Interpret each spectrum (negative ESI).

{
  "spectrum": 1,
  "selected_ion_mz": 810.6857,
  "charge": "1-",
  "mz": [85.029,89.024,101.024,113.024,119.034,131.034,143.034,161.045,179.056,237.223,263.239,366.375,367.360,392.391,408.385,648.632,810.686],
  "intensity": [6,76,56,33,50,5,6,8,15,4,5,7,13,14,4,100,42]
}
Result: [M-H]- of HexCer 42:1;O2, C48H93NO8. RT = 854 s CE 25.

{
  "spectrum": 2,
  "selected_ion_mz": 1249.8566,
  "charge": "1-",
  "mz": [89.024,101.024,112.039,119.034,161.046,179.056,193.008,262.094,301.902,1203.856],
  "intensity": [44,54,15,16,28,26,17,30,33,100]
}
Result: Tentative composition C65H121N2O20-. RT = 857 s CE 25.

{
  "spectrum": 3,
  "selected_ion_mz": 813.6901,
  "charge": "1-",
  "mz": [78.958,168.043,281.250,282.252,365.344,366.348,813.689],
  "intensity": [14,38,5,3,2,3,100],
  "ann": ["","C4H11NO4P-","C18H33O2-","","C24H45O2-","","C47H94N2O6P- precursor"]
}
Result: A weak lead: SM 42:1;O2, C47H95N2O6P, [M-H]-. Estimated probability 0.66. RT = 859 s CE 25.

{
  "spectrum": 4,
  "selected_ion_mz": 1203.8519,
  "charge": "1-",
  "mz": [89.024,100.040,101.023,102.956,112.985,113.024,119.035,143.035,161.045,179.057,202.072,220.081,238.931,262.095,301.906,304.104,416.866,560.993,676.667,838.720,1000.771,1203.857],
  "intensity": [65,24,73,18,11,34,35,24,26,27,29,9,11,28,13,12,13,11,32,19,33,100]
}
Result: Losses from the precursor: C8H13NO5 to 1000.771. RT = 860 s CE 25.

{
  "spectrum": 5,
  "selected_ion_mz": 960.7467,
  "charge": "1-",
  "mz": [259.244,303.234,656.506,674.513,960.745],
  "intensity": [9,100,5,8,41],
  "ann": ["C19H31-","C20H31O2-","C37H71NO6P-","C37H73NO7P-","C57H103NO8P- precursor"]
}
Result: Tentatively CCCCCC=CCC=CCC=CCC=CCCCC(=O)OC(COC=CCCCCCCCCCCCCCCCCCC)COP(=O)(O)OCCNC(=O)CCCCCCCCCCC or a related isomer (C57H104NO8P, [M-H]-). Class: Glycerophospholipids. Estimated probability 0.53. RT = 862 s CE 25.
Structure candidates for C57H104NO8P [M-H]-, most likely first: CCCCCC=CCC=CCC=CCC=CCCCC(=O)OC(COC=CCCCCCCCCCCCCCC)COP(=O)(O)OCCNC(=O)CCCCCCCCCCCCCCC: 0.30; CCC=CCC=CCC=CCC=CCCCCCCC(=O)OC(COC=CCCCCCCCCCCCCCCCC)COP(=O)(O)OCCNC(=O)CCCCCCCCCCCCC: 0.10; CCCCCC=CCC=CCC=CCC=CCCCC(=O)OC(COC=CCCCCCCCCCCCC)COP(=O)(O)OCCNC(=O)CCCCCCCCCCCCCCCCC: 0.08; CCCCCC=CCC=CCC=CCC=CCCCC(=O)OC(COC=CCCCCCCCCCCCCCCCCCC)COP(=O)(O)OCCNC(=O)CCCCCCCCCCC: 0.04; CCCCCC=CCC=CCC=CCC=CCCCC(=O)OC(COC=CCCCCCCCCCCCCCCCCCCCC)COP(=O)(O)OCCNC(=O)CCCCCCCCC: 0.03; something else: 0.45

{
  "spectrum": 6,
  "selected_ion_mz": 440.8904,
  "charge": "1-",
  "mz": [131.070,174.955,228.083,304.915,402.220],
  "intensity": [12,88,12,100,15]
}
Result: Reads as inorganic or metal-containing ion. Estimated probability 0.65. RT = 864 s CE 25.

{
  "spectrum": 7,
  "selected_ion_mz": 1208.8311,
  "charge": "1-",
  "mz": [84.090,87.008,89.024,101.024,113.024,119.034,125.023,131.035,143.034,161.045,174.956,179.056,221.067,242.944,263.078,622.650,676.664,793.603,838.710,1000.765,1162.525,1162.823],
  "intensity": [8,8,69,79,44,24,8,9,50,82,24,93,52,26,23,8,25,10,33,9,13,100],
  "ann": ["","C3H3O3-","","","","C4H7O4-","","C5H7O4-","","C6H9O5-","","C6H11O6-","C8H13O7-","","C10H15O8-","","","","","","","C62H116NO18-"]
}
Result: Tentative composition C63H118NO20-. A better scan would help confirm this. Estimated probability 0.75. RT = 864 s CE 25.

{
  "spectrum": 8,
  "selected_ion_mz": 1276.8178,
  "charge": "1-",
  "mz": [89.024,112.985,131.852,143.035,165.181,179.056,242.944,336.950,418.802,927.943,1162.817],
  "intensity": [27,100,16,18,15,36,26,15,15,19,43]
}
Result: Tentative composition C64H119NNaO22-. This ion alone may not settle the call. RT = 864 s CE 25.

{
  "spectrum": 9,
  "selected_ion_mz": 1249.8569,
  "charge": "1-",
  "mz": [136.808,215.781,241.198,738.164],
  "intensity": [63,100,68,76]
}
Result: Tentative composition C65H121N2O20-. A better scan would help confirm this. Some main peaks are unassigned, so the spectrum may be mixed. RT = 865 s CE 25.

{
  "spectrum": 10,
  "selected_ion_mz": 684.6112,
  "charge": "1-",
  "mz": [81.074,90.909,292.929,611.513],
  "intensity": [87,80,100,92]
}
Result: Reads as inorganic or metal-containing ion. Estimated probability 0.65. RT = 865 s CE 25.

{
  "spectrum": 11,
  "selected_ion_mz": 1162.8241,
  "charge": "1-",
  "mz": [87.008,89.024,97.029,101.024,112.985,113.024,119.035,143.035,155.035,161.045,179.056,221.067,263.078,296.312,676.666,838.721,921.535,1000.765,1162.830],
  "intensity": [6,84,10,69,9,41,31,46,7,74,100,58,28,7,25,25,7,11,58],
  "ann": ["C3H3O3-","","","C4H5O3-","","","C4H7O4-","C6H7O4-","C7H7O4-","C6H9O5-","C6H11O6-","C8H13O7-","C10H15O8-","","","","","","C62H116NO18- precursor"]
}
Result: Tentative composition C62H116NO18-. Estimated probability 0.69. RT = 866 s CE 25.

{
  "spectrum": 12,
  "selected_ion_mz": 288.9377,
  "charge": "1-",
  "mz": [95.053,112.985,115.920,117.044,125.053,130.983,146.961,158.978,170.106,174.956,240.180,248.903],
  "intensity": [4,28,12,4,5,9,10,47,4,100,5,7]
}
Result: Reads as inorganic or metal-containing ion. Estimated probability 0.80. RT = 866 s CE 25.

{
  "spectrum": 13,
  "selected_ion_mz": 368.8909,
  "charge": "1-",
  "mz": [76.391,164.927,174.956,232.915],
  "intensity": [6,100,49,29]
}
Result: Reads as inorganic or metal-containing ion. Estimated probability 0.80. RT = 866 s CE 25.

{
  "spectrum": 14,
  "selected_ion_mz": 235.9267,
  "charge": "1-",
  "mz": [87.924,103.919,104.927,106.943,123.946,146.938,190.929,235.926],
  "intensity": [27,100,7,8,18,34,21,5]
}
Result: Reads as inorganic or metal-containing ion. Estimated probability 0.80. RT = 867 s CE 25.

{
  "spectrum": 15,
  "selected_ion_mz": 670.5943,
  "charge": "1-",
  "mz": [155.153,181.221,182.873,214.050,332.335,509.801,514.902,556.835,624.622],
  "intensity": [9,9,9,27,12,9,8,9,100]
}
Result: Reads as inorganic or metal-containing ion. Estimated probability 0.65. The spectrum may be mixed. RT = 869 s CE 25.

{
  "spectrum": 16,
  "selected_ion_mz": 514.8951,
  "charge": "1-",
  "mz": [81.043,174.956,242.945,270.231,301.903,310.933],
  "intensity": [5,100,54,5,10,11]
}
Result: Reads as inorganic or metal-containing ion. Estimated probability 0.80. RT = 869 s CE 25.

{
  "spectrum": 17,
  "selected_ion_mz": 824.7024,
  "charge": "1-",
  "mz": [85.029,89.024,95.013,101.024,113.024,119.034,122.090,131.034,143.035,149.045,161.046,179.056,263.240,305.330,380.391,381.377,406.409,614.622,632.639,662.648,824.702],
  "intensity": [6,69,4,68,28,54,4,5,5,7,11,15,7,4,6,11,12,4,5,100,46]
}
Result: Ion C49H94NO8-, likely [M-H]- of C49H95NO8; structure open. RT = 869 s CE 25.

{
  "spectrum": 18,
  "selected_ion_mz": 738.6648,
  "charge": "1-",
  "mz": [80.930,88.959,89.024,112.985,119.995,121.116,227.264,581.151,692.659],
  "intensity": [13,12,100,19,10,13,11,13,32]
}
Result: Ion formula C45H88NO6-; adduct and structure open. A better scan would help confirm this. RT = 869 s CE 25.

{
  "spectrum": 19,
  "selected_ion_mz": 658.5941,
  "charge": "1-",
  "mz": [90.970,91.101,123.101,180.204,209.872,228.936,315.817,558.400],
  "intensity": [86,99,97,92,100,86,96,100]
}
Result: Tentative composition C40H81ClNO3-. This ion alone may not settle the call. Some main peaks are unassigned, so the spectrum may be mixed. RT = 870 s CE 25.

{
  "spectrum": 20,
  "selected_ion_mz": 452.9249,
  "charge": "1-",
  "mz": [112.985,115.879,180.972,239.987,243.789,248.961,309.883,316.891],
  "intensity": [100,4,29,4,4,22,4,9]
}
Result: Reads as inorganic or metal-containing ion. Estimated probability 0.80. RT = 870 s CE 25.

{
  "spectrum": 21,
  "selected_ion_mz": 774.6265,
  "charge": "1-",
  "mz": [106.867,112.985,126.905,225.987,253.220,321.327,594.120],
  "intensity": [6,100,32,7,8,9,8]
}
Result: Tentative composition C45H85NNaO7-. This ion alone may not settle the call. RT = 873 s CE 25.

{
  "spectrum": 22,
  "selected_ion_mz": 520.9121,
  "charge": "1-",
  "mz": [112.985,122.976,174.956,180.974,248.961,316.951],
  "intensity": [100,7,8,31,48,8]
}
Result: Reads as inorganic or metal-containing ion. Estimated probability 0.80. RT = 873 s CE 25.

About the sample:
Source: Homo sapiens
Mass spectrometer: ABI Sciex 6600 TripleTOF
Material: Cultured cells
Strain: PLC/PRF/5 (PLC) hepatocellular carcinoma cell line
Genotype: circLARP2 knockout
This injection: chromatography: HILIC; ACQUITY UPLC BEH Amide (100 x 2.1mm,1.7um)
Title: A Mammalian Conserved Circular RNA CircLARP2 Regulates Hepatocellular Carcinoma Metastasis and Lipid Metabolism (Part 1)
